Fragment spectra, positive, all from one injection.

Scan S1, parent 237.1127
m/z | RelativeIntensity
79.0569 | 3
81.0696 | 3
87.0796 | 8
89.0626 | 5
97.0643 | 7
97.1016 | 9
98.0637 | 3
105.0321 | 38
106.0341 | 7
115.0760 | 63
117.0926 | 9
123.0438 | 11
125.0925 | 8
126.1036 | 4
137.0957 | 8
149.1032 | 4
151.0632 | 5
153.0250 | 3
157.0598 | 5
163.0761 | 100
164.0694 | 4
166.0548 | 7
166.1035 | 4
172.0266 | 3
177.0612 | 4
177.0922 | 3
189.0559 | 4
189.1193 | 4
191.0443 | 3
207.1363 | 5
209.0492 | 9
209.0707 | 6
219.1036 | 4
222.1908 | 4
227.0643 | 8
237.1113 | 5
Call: C13H17O4+; most likely C13H16O4 as [M+H]+. No structure assigned. This scan alone may not settle the call. Retention 248 s.

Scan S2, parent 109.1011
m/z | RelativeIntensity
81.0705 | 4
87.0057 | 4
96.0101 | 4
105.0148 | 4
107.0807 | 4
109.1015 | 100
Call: Mass differences fit C2H4 to 81.0705. Ion formula C8H13+; adduct and structure open. This scan alone may not settle the call. Retention 250 s.

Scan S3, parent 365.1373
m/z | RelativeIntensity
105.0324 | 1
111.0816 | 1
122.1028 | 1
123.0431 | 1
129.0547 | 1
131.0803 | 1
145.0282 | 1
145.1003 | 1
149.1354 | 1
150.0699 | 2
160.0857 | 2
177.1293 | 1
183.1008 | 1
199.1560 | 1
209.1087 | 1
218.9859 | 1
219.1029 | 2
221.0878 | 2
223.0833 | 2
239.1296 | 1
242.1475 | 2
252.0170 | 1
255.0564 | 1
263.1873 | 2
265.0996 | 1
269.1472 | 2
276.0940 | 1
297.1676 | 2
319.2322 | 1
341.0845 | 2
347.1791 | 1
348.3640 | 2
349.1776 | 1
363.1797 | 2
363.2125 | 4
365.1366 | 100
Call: Ion formula probably C20H22NaO5+. This scan alone may not settle the call. Retention 251 s.

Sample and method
Source: Homo sapiens
Acquired on: maXis
Material: feces
Title: Danone fermentation study
Keywords: fecal, fermentation, fermented foods
